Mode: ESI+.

{"SpectrumId": "F1", "Pepmass": 410.3409, "data": [[186.0919, 56, "C12H12NO+"], [296.2014, 117, "C20H26NO+ (loss of C8H18)"], [298.2168, 999, "C20H28NO+ (loss of C8H16)"], [299.2203, 223], [322.2533, 86, "C23H32N+ (loss of C5H12O)"], [338.2482, 136, "C23H32NO+ (loss of C5H12)"], [339.2518, 46], [410.3422, 343, "precursor"]]}
-> Ion formula probably C28H44NO+. RT 36.1 min.

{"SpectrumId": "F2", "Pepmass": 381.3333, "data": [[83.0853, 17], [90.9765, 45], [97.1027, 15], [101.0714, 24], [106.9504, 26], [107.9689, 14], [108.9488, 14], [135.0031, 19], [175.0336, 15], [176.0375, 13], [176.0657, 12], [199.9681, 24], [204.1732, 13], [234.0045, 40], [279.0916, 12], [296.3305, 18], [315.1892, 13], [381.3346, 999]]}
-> By mass alone: 101.0714 C4H9N2O+, 83.0853 C6H11+. RT 36.6 min.

{"SpectrumId": "F3", "Pepmass": 485.3452, "data": [[88.0753, 69], [90.9775, 42], [124.9558, 57], [217.0815, 52], [240.1533, 147], [267.1759, 999, "C14H28NaOS+"], [268.1798, 254], [314.1517, 44], [315.1593, 76], [316.1511, 42], [317.1583, 239, "C14H30NaO2S2+ (loss of C12H24)"], [318.1609, 51], [419.3127, 172], [447.2840, 41], [482.4699, 49], [483.3484, 52], [483.4010, 130], [485.3492, 116, "precursor"]]}
-> C26H54NaO2S2+; most likely C26H54O2S2 as [M+Na]+. No structure assigned. RT 35.7 min.
Candidates for C26H54O2S2 [M+Na]+, with the chance of each: CCCCCCCCCCCCS(=O)CCS(=O)CCCCCCCCCCCC (in silico), p=0.18; something else, p=0.82

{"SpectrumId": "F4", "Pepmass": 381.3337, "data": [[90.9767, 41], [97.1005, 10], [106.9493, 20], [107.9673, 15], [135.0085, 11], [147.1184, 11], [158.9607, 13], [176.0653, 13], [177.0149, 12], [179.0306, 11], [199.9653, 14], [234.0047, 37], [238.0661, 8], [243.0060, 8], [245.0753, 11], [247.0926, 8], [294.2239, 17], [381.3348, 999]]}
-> No confident match or formula. RT 36.2 min.

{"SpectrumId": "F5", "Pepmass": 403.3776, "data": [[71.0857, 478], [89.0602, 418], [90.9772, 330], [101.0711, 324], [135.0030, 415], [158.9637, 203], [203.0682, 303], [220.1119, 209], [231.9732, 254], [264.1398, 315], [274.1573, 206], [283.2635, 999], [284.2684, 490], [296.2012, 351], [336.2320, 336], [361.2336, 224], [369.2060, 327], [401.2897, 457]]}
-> By mass alone: 101.0711 C4H9N2O+, 89.0602 C4H9O2+, 71.0857 C5H11+. RT 36.5 min.

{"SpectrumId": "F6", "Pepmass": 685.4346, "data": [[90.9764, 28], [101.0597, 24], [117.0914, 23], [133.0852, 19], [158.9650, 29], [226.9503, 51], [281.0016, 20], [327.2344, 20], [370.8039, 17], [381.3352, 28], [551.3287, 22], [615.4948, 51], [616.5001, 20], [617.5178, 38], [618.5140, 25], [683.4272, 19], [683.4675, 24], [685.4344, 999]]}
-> Ion formula probably C42H63NaO4P+. This ion alone may not settle the call. RT 36.6 min.

{"SpectrumId": "F7", "Pepmass": 545.3658, "data": [[87.0548, 44], [90.9761, 45], [158.9639, 76], [226.9502, 64], [240.1528, 43], [327.1978, 152, "C16H32NaO3S+"], [368.2581, 331], [369.2609, 116], [371.1637, 42], [376.1739, 263], [377.1789, 999, "C16H34NaO4S2+ (loss of C12H24)"], [378.1804, 102], [379.1752, 98], [382.0445, 43], [405.2148, 55], [408.2355, 135], [451.0875, 69], [545.3685, 513, "precursor"]]}
-> Ion formula probably C28H58NaO4S2+. RT 35.4 min.

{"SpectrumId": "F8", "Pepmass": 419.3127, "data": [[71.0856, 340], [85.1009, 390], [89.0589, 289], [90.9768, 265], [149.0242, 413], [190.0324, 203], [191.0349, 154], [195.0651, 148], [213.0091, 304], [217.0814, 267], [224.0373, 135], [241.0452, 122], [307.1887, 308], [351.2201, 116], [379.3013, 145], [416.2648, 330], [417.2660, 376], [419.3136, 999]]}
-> Ion formula probably C24H44NaO4+. RT 35.6 min.

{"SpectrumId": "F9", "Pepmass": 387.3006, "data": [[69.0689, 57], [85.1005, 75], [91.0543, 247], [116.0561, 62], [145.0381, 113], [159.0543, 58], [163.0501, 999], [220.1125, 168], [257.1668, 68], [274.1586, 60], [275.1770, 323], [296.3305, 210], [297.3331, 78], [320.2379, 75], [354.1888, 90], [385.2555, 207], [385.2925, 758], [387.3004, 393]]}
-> Ion formula probably C24H39N2O2+. RT 35.7 min.

{"SpectrumId": "F10", "Pepmass": 624.5393, "data": [[71.0855, 575, "C5H11+"], [73.0638, 117], [85.1012, 673, "C6H13+"], [89.0597, 999], [99.1166, 122, "C7H15+"], [127.1476, 111, "C9H19+"], [133.0863, 382], [141.1633, 153, "C10H21+"], [177.1123, 149], [205.0611, 168], [216.9102, 117], [229.2153, 179], [273.2433, 119, "C16H33O3+"], [279.0781, 211], [283.1745, 126, "C12H27O7+"], [289.1537, 147], [327.2020, 154, "C14H31O8+"], [363.1722, 515]]}
-> Tentatively CCCCCCCCCCOCCOCCOCCOCCOCCOCCOCCOCCCCCCCCCC or a related isomer (C34H70O8, [M+NH4]+). Likely class: Organooxygen compounds. RT 36.9 min.
Candidates for C34H70O8 [M+NH4]+, with the chance of each: CCCCCCCCCCOCCOCCOCCOCCOCCOCCOCCOCCCCCCCCCC, p=0.42; something else, p=0.58

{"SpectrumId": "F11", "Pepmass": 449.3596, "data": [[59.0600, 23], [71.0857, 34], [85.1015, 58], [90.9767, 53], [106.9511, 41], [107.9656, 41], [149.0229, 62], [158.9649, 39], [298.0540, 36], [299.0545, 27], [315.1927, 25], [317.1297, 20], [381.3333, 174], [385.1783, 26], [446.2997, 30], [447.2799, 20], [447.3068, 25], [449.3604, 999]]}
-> By mass alone: 85.1015 C6H13+, 71.0857 C5H11+, 59.0600 C2H7N2+. RT 36.7 min.

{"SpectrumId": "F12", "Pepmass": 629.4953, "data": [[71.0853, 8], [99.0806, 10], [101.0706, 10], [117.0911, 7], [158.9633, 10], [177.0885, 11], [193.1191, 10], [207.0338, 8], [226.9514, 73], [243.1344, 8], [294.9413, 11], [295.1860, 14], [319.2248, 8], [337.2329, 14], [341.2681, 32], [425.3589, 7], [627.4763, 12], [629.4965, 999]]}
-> Ion formula probably C34H70NaO8+. This ion alone may not settle the call. RT 36.7 min.

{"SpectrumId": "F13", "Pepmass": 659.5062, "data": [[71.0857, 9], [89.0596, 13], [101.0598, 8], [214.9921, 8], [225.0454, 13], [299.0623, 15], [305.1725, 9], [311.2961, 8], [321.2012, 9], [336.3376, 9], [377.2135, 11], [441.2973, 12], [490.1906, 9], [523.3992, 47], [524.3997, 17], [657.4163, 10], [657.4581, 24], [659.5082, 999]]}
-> Ion formula probably C35H72NaO9+. This ion alone may not settle the call. RT 35.3 min.

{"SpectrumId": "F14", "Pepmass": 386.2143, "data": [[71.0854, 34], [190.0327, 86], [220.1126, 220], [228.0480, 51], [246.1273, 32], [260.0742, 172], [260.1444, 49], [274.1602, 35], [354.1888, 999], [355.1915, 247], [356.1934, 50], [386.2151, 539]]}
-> Ranked ion formulas (unconfirmed): C23H32NO2S+ (score 0.20, explains 68%). Neutral losses: CH4O to 354.1888. RT 35.3 min.

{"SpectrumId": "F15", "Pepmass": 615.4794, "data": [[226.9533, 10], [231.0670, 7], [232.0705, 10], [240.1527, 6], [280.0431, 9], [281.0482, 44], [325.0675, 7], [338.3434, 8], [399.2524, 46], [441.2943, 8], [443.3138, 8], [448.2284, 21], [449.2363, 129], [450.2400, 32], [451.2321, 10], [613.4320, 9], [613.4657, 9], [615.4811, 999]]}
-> The ion is C33H68NaO8+. This ion alone may not settle the call. RT 35.6 min.

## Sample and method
Source: Pseudomonas aeruginosa
Acquired on: maXis
Preparation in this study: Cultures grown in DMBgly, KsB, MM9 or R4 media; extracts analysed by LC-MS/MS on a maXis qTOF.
Sample: strain: TUEPA; medium: DMBgly
Project: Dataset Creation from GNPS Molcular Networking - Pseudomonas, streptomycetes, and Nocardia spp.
